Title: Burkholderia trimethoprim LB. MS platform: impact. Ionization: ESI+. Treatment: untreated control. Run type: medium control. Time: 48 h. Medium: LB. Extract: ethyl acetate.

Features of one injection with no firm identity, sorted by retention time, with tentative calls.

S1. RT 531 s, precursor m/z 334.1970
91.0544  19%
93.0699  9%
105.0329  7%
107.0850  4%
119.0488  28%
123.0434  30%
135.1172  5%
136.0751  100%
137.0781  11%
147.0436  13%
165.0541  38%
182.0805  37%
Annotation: Fragments with one fitting formula: 93.0699 C7H9+, 91.0544 C7H7+. Possible markers: 91.0544 (benzyl or tropylium). No confident formula. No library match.

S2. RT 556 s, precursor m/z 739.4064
70.0652  17% "C4H8N+"
183.1488  15% "C10H19N2O+"
188.0442  6% "C9H6N3O2+"
211.1431  5% "C11H19N2O2+"
229.1540  100% "C11H21N2O3+"
230.1570  13%
273.1339  26%
301.1292  20%
398.1846  5%
409.1604  8%
439.2905  17%
440.2957  4%
511.2654  11%
739.4116  14% "C37H55N8O8+ (precursor)"
Annotation: Likely formula C37H54N8O8 ([M+H]+, ion C37H55N8O8+). Class: Carboxylic acids and derivatives.

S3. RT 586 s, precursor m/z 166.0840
77.0384  7% "C6H5+ loss of C3H7NO2"
91.0545  5% "C7H7+ loss of C2H5NO2"
95.0485  10% "C6H7O+ loss of C3H5NO"
103.0537  30% "C8H7+ loss of CH5NO2"
120.0804  100% "C8H10N+ loss of CH2O2"
121.0284  6% "C7H5O2+ loss of C2H7N"
121.0839  9%
Annotation: Likely formula C9H11NO2 ([M+H]+, ion C9H12NO2+).
Chance of each structure for C9H11NO2 [M+H]+: 0.15 Phenylalanine, NC(Cc1ccccc1)C(=O)O; 0.85 none of these

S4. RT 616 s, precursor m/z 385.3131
70.0655  12% "C4H8N+"
112.0868  9% "C5H10N3+"
115.0860  5% "C5H11N2O+"
116.0704  22% "C5H10NO2+"
119.0493  9% "C8H7O+"
130.0975  6% "C5H12N3O+"
158.0917  21% "C6H12N3O2+"
175.1183  13% "C6H15N4O2+"
326.2687  5% "C19H36NO3+ loss of CH5N3"
385.3167  100% "C20H41N4O3+ (precursor)"
Annotation: [M+H]+ of C20H40N4O3; probably C14:0 N-Acyl Arginine, CCCCCCCCCCCCCC(=O)NC(CCCN=C(N)N)C(=O)O or a near isomer. Class: Carboxylic acids and derivatives.
Chance of each structure for C20H40N4O3 [M+H]+: 0.28 C14:0 N-Acyl Arginine, CCCCCCCCCCCCCC(=O)NC(CCCN=C(N)N)C(=O)O; 0.72 none of these

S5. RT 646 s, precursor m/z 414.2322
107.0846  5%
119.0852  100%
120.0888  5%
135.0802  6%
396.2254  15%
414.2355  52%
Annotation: Fragments with one fitting formula: 119.0852 C9H11+. No confident formula. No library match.

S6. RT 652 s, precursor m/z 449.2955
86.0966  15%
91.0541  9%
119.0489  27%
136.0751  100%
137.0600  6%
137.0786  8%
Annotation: Fragments with one fitting formula: 91.0541 C7H7+, 86.0966 C5H12N+. No confident formula. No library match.

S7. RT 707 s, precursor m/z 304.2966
91.0543  100% "C7H7+"
92.0587  7%
212.2371  26% "C14H30N+ loss of C7H8"
213.2414  5%
304.2994  78% "C21H38N+ (precursor)"
Annotation: Tentatively Benzododecinium, CCCCCCCCCCCC[N+](C)(C)Cc1ccccc1 or a related isomer (C21H38N, [M]+). A better scan would help confirm this.
Chance of each structure for C21H38N [M]+: 0.63 Benzododecinium, CCCCCCCCCCCC[N+](C)(C)Cc1ccccc1; 0.37 none of these

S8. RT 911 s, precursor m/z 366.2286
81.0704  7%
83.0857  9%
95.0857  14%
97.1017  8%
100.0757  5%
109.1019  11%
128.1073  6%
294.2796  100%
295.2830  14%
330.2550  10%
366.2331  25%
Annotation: Fragments with one fitting formula: 109.1019 C8H13+, 97.1017 C7H13+, 95.0857 C7H11+, 83.0857 C6H11+, 81.0704 C6H9+. No confident formula. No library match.

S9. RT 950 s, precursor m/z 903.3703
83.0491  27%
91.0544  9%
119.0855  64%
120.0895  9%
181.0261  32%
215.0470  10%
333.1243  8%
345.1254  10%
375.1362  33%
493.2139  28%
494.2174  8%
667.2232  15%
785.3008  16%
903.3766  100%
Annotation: Fragments with one fitting formula: 119.0855 C9H11+, 91.0544 C7H7+. No confident formula. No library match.

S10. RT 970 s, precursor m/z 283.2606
69.0700  48% "C5H9+"
81.0702  52% "C6H9+"
83.0863  74% "C6H11+"
85.1016  70% "C6H13+ loss of C12H22O2"
88.0765  57%
93.0700  53% "C7H9+ loss of C11H26O2"
95.0857  73% "C7H11+ loss of C11H24O2"
97.0647  58% "C6H9O+ loss of C12H26O"
97.1011  62% "C7H13+ loss of C11H22O2"
135.1167  52% "C10H15+ loss of C8H20O2"
247.2417  100% "C18H31+ loss of 2 H2O"
265.2523  78% "C18H33O+ loss of H2O"
Annotation: Likely formula C18H34O2 ([M+H]+, ion C18H35O2+).

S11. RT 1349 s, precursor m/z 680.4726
383.1419  5% "C22H24O4P+"
439.2029  27% "C26H32O4P+"
440.2071  6%
495.2654  81% "C30H40O4P+ loss of C12H27N"
496.2687  28%
551.3276  29% "C34H48O4P+ loss of C8H19N"
552.3324  12%
607.3888  8% "C38H56O4P+ loss of C4H11N"
663.4531  100% "C42H64O4P+ loss of NH3"
664.4570  41%
665.4633  8%
Annotation: Likely Tris(2,4-di-tert-butylphenyl)phosphate, CC(C)(C)c1ccc(OP(=O)(Oc2ccc(C(C)(C)C)cc2C(C)(C)C)Oc2ccc(C(C)(C)C)cc2C(C)(C)C)c(C(C)(C)C)c1 (C42H63O4P, [M+NH4]+). Class: Organic phosphoric acids and derivatives.
Chance of each structure for C42H63O4P [M+NH4]+: 0.83 Tris(2,4-di-tert-butylphenyl)phosphate, CC(C)(C)c1ccc(OP(=O)(Oc2ccc(C(C)(C)C)cc2C(C)(C)C)Oc2ccc(C(C)(C)C)cc2C(C)(C)C)c(C(C)(C)C)c1; 0.17 none of these
